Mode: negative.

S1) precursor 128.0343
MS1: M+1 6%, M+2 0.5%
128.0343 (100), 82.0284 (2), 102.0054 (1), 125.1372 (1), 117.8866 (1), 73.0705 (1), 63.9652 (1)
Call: Ion formula probably C5H6NO3-. Elutes at 352 s. Energy setting: 30.

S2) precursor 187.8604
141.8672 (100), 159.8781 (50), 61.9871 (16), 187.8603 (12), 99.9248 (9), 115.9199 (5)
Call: Likely inorganic or metal-containing ion. Elutes at 345 s. Energy setting: 30.

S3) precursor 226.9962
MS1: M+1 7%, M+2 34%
112.9870 (100, C4HO4-), 99.0076 (100, C4H3O3-), 111.0076 (56, C5H3O3-), 129.0183 (35, C5H5O4- loss of CH3ClO3), 173.0087 (31, C6H5O6- loss of H3ClO), 71.0126 (19, C3H3O2-), 57.0333 (18, C3H5O-), 226.9959 (17, C6H8ClO7- precursor), 85.0283 (17, C4H5O2-), 142.9976 (16, C5H3O5- loss of CH5ClO2), 83.0126 (14, C4H3O2-), 73.0281 (7, C3H5O2-), 106.9616 (6), 80.9640 (5), 68.9968 (5, C3HO2-), 191.0195 (3), 101.0231 (2), 152.8936 (2), 59.0126 (2)
Call: Likely formula C6H9ClO7 ([M-H]-, ion C6H8ClO7-). Elutes at 344 s. Energy setting: 30.
Candidates, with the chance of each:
O=C1OC(C(O)CO)C2(O)OC12O as [M+Cl]- 0.08
5-[(1S)-1,2-dihydroxyethyl]-4-hydroperoxyoxolane-2,3-dione, O=C1OC(C(O)CO)C(OO)C1=O as [M+Cl]- 0.07
5-[(1S)-1,2-dihydroxyethyl]-3,3-dihydroxyoxolane-2,4-dione, O=C1OC(C(O)CO)C(=O)C1(O)O as [M+Cl]- 0.06
O=C(O)C(O)C(O)C(Cl)C(O)C(=O)O as [M-H]- (in silico) 0.04
other 0.75

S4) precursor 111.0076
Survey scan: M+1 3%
83.0126 (100, C4H3O2- loss of CO), 55.0177 (25, C3H3O- loss of C2O2), 111.0079 (22, C5H3O3- precursor), 69.0269 (6)
Call: Likely formula C5H4O3 ([M-H]-, ion C5H3O3-). A better scan would help confirm this. Elutes at 343 s. Energy setting: 30.

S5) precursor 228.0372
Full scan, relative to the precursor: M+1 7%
142.0249 (100, C4H4N3O3- loss of C2H2N2O2), 140.0092 (49, C4H2N3O3- loss of C2H4N2O2), 97.0032 (45, C3HN2O2-), 185.0311 (44, C5H5N4O4- loss of HNCO), 114.0298 (20, C3H4N3O2-), 99.0188 (12, C3H3N2O2-), 113.9909 (10), 100.0109 (8), 112.0111 (7), 99.0077 (6), 112.9871 (6), 174.0116 (5), 130.0219 (2)
Call: Ion formula probably C6H6N5O5-. Elutes at 349 s. Energy setting: 30.

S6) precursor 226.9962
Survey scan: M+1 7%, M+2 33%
99.0076 (100, C4H3O3-), 112.9869 (85, C4HO4-), 111.0076 (46, C5H3O3-), 173.0085 (30, C6H5O6- loss of H3ClO), 129.0183 (26, C5H5O4- loss of CH3ClO3), 71.0126 (16, C3H3O2-), 57.0333 (14, C3H5O-), 85.0282 (14, C4H5O2-), 226.9964 (13, C6H8ClO7- precursor), 142.9978 (10, C5H3O5- loss of CH5ClO2), 83.0126 (10, C4H3O2-), 212.7674 (8), 73.0282 (5, C3H5O2-), 191.0189 (5, C6H7O7- loss of HCl), 101.0232 (3), 208.9852 (3), 68.9969 (3), 145.0129 (3)
Call: Likely formula C6H9ClO7 ([M-H]-, ion C6H8ClO7-). Elutes at 341 s. Energy setting: 30.
Candidates, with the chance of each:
O=C1OC(C(O)CO)C2(O)OC12O as [M+Cl]- 0.08
5-[(1S)-1,2-dihydroxyethyl]-4-hydroperoxyoxolane-2,3-dione, O=C1OC(C(O)CO)C(OO)C1=O as [M+Cl]- 0.07
5-[(1S)-1,2-dihydroxyethyl]-3,3-dihydroxyoxolane-2,4-dione, O=C1OC(C(O)CO)C(=O)C1(O)O as [M+Cl]- 0.06
O=C(O)C(O)C(O)C(Cl)C(O)C(=O)O as [M-H]- (in silico) 0.04
other 0.75

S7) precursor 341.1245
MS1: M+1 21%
225.1131 (100, C12H17O4-), 133.0133 (35, C4H5O5-), 181.1231 (29, C11H17O2-), 115.0027 (17, C4H3O4-), 71.0126 (9, C3H3O2-), 225.0735 (9, C11H13O5-), 164.0472 (5), 135.0171 (4), 223.0594 (3), 163.1122 (3), 225.1383 (3)
Call: Likely formula C16H22O8 ([M-H]-, ion C16H21O8-). Elutes at 345 s. Energy setting: 30.

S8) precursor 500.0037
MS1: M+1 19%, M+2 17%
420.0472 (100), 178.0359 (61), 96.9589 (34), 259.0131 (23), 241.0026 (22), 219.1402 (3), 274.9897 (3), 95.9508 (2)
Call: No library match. Formula candidates: C18H15NO12PS- (score 0.35, explains 92%). Mass differences fit SO3 to 420.0472. Elutes at 347 s. Energy setting: 30.

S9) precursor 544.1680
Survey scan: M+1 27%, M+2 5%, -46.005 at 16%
186.0555 (100, C11H8NO2-), 439.1489 (55), 161.0447 (44, C6H9O5-), 71.0126 (35, C3H3O2-), 101.0233 (30, C4H5O3-), 204.0662 (29, C11H10NO3-), 59.0125 (28, C2H3O2-), 498.1622 (25, C22H28NO12- loss of CH2O2), 89.0231 (25, C3H5O3-), 188.0710 (21, C11H10NO2-), 113.0230 (21, C5H5O3-), 179.0557 (21, C6H11O6-), 337.0785 (19), 171.0678 (19), 423.1548 (18), 116.0496 (18, C8H6N-), 172.0760 (14, C11H10NO-), 115.0022 (14, C4H3O4-), 448.1241 (14, C21H22NO10- loss of C2H8O4), 158.0604 (12, C10H8NO-), 202.0515 (12), 234.0770 (11, C12H12NO4-), 159.0289 (11, C6H7O5-), 119.0342 (10, C4H7O4-), 156.0448 (10, C10H6NO-), 185.0482 (9), 99.0076 (9, C4H3O3-), 242.0822 (8, C14H12NO3-), 87.0077 (7, C3H3O3-), 170.0603 (7, C11H8NO-), 143.0340 (7, C6H7O4-), 200.0713 (7, C12H10NO2-), 85.0285 (7, C4H5O2-), 214.0873 (6, C13H12NO2-), 258.0785 (6, C7H16NO9-), 184.0766 (6, C12H10NO-)
Call: Ion formula probably C23H30NO14-. Elutes at 341 s. Energy setting: 30.

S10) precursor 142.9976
142.9975 (100, C5H3O5- precursor), 71.0126 (34, C3H3O2- loss of C2O3), 124.9871 (13), 103.9446 (7), 133.1761 (7), 112.9869 (7, C4HO4- loss of CH2O), 125.0226 (6)
Call: Ion formula probably C5H3O5-. A better scan would help confirm this. Elutes at 345 s. Energy setting: 30.

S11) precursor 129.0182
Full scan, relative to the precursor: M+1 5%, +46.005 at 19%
67.0176 (100, C4H3O- loss of CH2O3), 57.0333 (60, C3H5O- loss of C2O3), 129.0182 (11, C5H5O4- precursor), 66.0544 (9)
Call: Ion formula probably C5H5O4-. Elutes at 348 s. Energy setting: 30.

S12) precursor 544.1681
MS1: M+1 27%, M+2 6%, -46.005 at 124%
186.0558 (100, C11H8NO2-), 448.1226 (71, C21H22NO10- loss of C2H8O4), 498.1643 (65), 59.0125 (53, C2H3O2-), 337.0771 (39), 71.0125 (39, C3H3O2-), 89.0231 (38, C3H5O3-), 439.1483 (34), 116.0495 (33, C8H6N-), 234.0766 (33, C12H12NO4-), 119.0341 (29, C4H7O4-), 226.0512 (29, C13H8NO3-), 188.0711 (29, C11H10NO2-), 204.0664 (28, C11H10NO3-), 101.9946 (28), 179.0556 (27, C6H11O6-), 115.0024 (26, C4H3O4-), 101.0232 (26, C4H5O3-), 113.0233 (24, C5H5O3-), 185.0474 (24), 309.0850 (22), 202.0505 (19, C11H8NO3-), 158.0609 (11, C10H8NO-), 161.0446 (9, C6H9O5-), 320.0752 (8, C15H14NO7-), 423.1535 (7), 87.0078 (7, C3H3O3-), 221.0660 (7, C8H13O7-), 244.0630 (7, C6H14NO9-), 212.0712 (6, C13H10NO2-), 182.0604 (6, C12H8NO-), 288.0908 (6, C8H18NO10-), 99.0079 (6, C4H3O3-), 73.0283 (6, C3H5O2-), 131.0338 (6, C5H7O4-), 53.9313 (5)
Call: Ion formula probably C23H30NO14-. Elutes at 350 s. Energy setting: 30.

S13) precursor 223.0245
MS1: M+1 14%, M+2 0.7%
164.0471 (100), 223.0248 (78, C10H7O6- precursor), 135.0441 (76, C8H7O2- loss of C2O4), 149.0235 (64, C8H5O3- loss of C2H2O3), 179.0344 (14, C9H7O4- loss of CO2), 208.0374 (13), 147.0443 (6), 179.0707 (4), 193.0139 (3)
Call: Likely formula C10H8O6 ([M-H]-, ion C10H7O6-). Elutes at 349 s. Energy setting: 30.

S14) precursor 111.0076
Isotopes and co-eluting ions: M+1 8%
83.0126 (100, C4H3O2- loss of CO), 55.0177 (26, C3H3O- loss of C2O2), 111.0079 (17, C5H3O3- precursor), 60.9561 (4)
Call: Likely formula C5H4O3 ([M-H]-, ion C5H3O3-). Elutes at 339 s. Energy setting: 30.
Candidates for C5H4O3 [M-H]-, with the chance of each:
3-hydroxy-2H-pyran-2-one, O=c1occcc1O 0.17
3-Hydroxy-4H-pyran-4-one, O=c1ccocc1O 0.04
other 0.79

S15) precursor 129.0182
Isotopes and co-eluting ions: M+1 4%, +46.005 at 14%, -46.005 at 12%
67.0178 (100, C4H3O- loss of CH2O3), 129.0185 (42, C5H5O4- precursor), 57.0332 (35, C3H5O- loss of C2O3), 70.8918 (23)
Call: Ion formula probably C5H5O4-. Elutes at 344 s. Energy setting: 30.

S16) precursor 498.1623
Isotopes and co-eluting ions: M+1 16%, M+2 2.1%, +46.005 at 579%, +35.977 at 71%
186.0555 (100, C11H8NO2-), 71.0126 (50, C3H3O2-), 161.0448 (37, C6H9O5-), 59.0125 (36, C2H3O2-), 101.0233 (36, C4H5O3-), 204.0663 (33, C11H10NO3-), 89.0232 (29, C3H5O3-), 116.0495 (27, C8H6N-), 439.1484 (26), 171.0683 (25), 188.0712 (25, C11H10NO2-), 113.0233 (25, C5H5O3-), 115.0026 (18, C4H3O4-), 158.0603 (17, C10H8NO-), 185.0477 (15), 172.0761 (14, C11H10NO-), 156.0447 (14, C10H6NO-), 119.0338 (13, C4H7O4-), 99.0076 (13, C4H3O3-), 159.0292 (12, C6H7O5-), 170.0603 (12, C11H8NO-), 179.0554 (11, C6H11O6-), 448.1252 (10, C21H22NO10- loss of CH6O2), 337.0778 (10), 423.1542 (9), 202.0507 (9, C11H8NO3-), 214.0869 (9, C13H12NO2-), 85.0283 (9, C4H5O2-), 141.0184 (8, C6H5O4-), 73.0282 (8, C3H5O2-), 142.0653 (8, C10H8N-), 146.0601 (7, C9H8NO-), 184.0764 (7, C12H10NO-), 200.0706 (6, C12H10NO2-), 87.0076 (6, C3H3O3-), 242.0825 (5, C14H12NO3-)
Call: Likely formula C22H29NO12 ([M-H]-, ion C22H28NO12-). Elutes at 340 s. Energy setting: 30.
Candidates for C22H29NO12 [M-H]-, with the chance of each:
COn1cc(CC2(O)C(=O)OC(C(CO)OC3OC(CO)C(O)C(O)C3O)C2O)c2ccccc21 0.14
O=C1OC(C(OC2OC(CO)C(O)C(O)C2O)C(O)CO)C(O)C1(O)Cc1c[nH]c2ccccc12 (in silico) 0.04
other 0.82

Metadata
Sample origin: Arabidopsis thaliana
Acquired on: Thermo Q Exactive HF hybrid Orbitrap
Preparation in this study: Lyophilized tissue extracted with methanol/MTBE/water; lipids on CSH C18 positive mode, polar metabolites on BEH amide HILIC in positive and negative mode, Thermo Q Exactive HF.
Material: plant tissue
Method: HILIC amide, negative mode
Title: Arabidopsis Nit1 knockout metabolomics
